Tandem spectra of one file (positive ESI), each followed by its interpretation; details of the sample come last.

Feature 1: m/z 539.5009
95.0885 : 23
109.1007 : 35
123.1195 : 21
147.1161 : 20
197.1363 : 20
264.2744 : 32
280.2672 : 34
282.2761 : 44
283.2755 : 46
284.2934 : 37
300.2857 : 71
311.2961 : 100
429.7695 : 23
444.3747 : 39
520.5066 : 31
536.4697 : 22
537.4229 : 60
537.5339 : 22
Tentative composition C34H67O4+. This scan alone may not settle the call. Some main peaks are unassigned, so the spectrum may be mixed. Retention time: 549 s.

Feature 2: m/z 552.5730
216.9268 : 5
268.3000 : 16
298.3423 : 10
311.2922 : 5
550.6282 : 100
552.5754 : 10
The ion is C36H74NO2+. This scan alone may not settle the call. Some main peaks are unassigned, so the spectrum may be mixed. Retention time: 553 s.

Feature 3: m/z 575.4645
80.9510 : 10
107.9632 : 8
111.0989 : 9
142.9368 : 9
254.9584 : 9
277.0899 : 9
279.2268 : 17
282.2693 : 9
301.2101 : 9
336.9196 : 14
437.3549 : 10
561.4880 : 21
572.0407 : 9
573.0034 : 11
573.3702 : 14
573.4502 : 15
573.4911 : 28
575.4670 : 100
Tentative composition C36H63O5+. This scan alone may not settle the call. Retention time: 549 s.

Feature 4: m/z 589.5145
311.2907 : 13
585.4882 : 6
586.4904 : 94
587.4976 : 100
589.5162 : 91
Tentative composition C36H70NaO4+. This scan alone may not settle the call. Retention time: 560 s.

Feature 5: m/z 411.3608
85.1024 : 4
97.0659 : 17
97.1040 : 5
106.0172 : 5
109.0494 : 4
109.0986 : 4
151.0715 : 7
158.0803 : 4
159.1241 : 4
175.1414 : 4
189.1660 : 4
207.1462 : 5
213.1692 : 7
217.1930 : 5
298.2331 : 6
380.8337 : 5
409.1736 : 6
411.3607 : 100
Tentative composition C29H47O+. This scan alone may not settle the call. Retention time: 556 s.

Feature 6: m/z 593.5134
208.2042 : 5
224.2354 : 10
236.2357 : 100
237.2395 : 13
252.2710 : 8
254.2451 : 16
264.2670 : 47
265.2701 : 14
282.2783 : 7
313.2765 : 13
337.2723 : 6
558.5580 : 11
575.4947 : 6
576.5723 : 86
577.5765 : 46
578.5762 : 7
The ion is C37H69O5+. This scan alone may not settle the call. Some main peaks are unassigned, so the spectrum may be mixed. Retention time: 540 s.

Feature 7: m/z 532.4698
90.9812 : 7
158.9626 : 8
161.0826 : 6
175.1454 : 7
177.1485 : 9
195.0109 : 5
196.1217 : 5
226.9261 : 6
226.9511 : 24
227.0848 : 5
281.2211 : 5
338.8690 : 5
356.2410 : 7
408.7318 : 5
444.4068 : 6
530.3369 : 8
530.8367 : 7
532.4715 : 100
The ion is C32H63NNaO3+. This ion alone may not settle the call. Retention time: 552 s.

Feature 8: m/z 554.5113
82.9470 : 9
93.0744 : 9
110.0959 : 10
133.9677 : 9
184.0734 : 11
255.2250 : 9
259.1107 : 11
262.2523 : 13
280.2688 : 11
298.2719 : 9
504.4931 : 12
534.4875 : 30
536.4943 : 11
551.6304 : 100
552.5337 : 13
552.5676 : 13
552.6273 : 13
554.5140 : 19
The ion is C34H68NO4+. This scan alone may not settle the call. Retention time: 541 s.

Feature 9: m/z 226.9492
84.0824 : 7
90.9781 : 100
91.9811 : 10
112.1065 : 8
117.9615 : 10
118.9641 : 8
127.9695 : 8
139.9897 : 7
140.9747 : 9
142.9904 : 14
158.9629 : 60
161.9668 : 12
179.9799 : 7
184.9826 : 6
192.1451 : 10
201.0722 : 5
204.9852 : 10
Reads as inorganic or metal-containing ion. (p = 0.80). Retention time: 551 s.

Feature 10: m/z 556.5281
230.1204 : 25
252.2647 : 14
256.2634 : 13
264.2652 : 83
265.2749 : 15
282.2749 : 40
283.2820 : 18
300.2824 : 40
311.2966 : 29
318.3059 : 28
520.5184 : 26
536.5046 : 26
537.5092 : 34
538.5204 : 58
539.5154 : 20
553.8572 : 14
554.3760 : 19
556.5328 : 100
Peaks explained: 538.5204 C34H68NO3+, 256.2634 C16H34NO+. Tentative composition C34H70NO4+. Some main peaks are unassigned, so the spectrum may be mixed. Retention time: 561 s.

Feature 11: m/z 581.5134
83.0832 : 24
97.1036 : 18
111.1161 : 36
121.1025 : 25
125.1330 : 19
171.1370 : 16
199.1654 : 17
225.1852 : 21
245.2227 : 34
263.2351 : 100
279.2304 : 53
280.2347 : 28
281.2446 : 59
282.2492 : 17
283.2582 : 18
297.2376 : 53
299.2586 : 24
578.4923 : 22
Fragment formulas: 281.2446 C18H33O2+, 279.2304 C18H31O2+, 263.2351 C18H31O+. Tentative composition C36H69O5+. Retention time: 545 s.

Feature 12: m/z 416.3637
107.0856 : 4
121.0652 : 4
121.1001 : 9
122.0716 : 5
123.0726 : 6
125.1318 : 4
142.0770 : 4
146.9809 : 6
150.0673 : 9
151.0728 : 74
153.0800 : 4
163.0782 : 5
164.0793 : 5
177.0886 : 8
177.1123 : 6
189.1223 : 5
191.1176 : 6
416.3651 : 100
By mass alone: 121.0652 C8H9O+, 107.0856 C8H11+. Ranked ion formulas (unconfirmed): C26H46N3O+ (60% of fragment height). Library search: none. Retention time: 556 s.

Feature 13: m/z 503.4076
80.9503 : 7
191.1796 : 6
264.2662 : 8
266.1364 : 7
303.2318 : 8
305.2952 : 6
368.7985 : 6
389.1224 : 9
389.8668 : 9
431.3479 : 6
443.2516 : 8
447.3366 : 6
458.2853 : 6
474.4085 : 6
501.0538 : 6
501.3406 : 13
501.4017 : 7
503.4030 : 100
The ion is C30H56NaO4+. This ion alone may not settle the call. Retention time: 549 s.

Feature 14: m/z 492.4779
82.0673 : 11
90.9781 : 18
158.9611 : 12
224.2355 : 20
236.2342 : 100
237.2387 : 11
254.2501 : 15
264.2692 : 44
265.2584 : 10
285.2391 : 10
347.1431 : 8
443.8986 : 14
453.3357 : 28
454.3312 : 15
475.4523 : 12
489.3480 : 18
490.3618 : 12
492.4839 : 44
Precursor loses NH3 to 475.4523. Fragment formulas: 475.4523 C32H59O2+, 264.2692 C18H34N+, 224.2355 C15H30N+. The ion is C32H62NO2+. Some main peaks are unassigned, so the spectrum may be mixed. Retention time: 552 s.

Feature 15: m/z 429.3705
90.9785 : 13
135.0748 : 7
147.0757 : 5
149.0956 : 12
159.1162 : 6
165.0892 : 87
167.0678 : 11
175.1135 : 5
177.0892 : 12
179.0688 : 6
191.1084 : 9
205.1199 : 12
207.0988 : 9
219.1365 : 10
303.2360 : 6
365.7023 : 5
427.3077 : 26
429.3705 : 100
Main product ions: 219.1365 C14H19O2+, 177.0892 C11H13O2+, 159.1162 C12H15+, 149.0956 C10H13O+. Tentative composition C29H49O2+. Retention time: 543 s.

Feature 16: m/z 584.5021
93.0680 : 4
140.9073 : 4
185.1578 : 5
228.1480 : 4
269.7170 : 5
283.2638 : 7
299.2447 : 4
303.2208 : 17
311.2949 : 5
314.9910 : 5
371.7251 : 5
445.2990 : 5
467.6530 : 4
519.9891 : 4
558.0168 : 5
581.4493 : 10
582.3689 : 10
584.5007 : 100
The ion is C36H67NNaO3+. This ion alone may not settle the call. Retention time: 560 s.

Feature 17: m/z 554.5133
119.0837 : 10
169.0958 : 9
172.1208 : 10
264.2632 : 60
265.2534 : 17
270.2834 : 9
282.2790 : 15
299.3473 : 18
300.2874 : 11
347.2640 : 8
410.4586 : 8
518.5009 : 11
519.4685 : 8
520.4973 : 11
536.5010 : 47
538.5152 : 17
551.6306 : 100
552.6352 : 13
Precursor loses H2O to 536.5010. Main product ions: 536.5010 C34H66NO3+, 265.2534 C18H33O+. The ion is C34H68NO4+. Some main peaks are unassigned, so the spectrum may be mixed. Retention time: 565 s.

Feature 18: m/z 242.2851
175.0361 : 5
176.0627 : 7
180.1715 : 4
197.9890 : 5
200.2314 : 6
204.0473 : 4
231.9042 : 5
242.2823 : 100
Tentative composition C16H36N+. Retention time: 541 s.

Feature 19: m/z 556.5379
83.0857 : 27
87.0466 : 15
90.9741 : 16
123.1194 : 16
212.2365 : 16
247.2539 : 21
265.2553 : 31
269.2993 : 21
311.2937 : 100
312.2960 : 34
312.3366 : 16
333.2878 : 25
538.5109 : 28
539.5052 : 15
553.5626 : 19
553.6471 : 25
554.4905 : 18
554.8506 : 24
By mass alone: 83.0857 C6H11+. Formula: undetermined. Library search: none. Retention time: 558 s.

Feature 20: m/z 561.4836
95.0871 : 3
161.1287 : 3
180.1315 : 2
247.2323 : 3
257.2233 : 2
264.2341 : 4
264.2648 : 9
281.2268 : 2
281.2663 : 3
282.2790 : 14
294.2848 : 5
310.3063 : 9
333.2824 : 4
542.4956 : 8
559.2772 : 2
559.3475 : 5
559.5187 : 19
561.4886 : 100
Tentative composition C34H66NaO4+. This ion alone may not settle the call. Retention time: 545 s.

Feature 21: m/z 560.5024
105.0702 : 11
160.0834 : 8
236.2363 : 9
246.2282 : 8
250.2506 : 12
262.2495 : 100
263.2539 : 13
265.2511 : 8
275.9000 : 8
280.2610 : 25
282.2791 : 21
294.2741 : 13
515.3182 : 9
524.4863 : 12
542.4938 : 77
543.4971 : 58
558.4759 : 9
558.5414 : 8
Main product ions: 542.4938 C36H64NO2+, 282.2791 C18H36NO+, 280.2610 C18H34NO+, 250.2506 C17H32N+. The ion is C36H66NO3+. (p = 1.00). Retention time: 540 s.

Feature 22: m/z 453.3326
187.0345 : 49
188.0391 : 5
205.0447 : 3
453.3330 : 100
Tentative composition C30H45O3+. This scan alone may not settle the call. Retention time: 545 s.

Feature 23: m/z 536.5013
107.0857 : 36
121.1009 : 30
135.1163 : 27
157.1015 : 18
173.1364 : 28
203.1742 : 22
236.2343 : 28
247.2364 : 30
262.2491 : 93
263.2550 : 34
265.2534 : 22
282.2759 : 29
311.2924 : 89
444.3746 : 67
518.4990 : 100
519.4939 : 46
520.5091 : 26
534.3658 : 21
The ion is C34H66NO3+. This scan alone may not settle the call. Some main peaks are unassigned, so the spectrum may be mixed. Retention time: 555 s.

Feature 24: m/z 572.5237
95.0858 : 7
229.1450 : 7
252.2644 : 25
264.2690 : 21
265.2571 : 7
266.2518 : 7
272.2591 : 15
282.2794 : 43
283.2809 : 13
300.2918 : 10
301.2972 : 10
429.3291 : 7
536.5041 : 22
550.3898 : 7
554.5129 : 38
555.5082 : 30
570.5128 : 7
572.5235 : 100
Precursor loses H2O to 554.5129. Fragment formulas: 554.5129 C34H68NO4+, 536.5041 C34H66NO3+, 282.2794 C18H36NO+. Likely formula C34H69NO5 ([M+H]+, ion C34H70NO5+). Retention time: 543 s.

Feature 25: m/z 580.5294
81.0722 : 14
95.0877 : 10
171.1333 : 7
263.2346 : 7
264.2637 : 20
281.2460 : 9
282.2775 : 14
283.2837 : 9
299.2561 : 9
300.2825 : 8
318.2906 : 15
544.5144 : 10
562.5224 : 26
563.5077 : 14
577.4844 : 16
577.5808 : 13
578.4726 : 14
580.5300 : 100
Main product ions: 562.5224 C36H68NO3+, 299.2561 C18H35O3+, 282.2775 C18H36NO+, 281.2460 C18H33O2+. Tentative composition C36H70NO4+. Retention time: 541 s.

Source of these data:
Sample origin: Homo sapiens
Mass spectrometer: impact
Extract: ethanol-water (9:1)
Time: day 18
Clinical group: healthy
Method: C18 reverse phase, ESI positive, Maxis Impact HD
Material: feces
Study: Malawi Legume Study
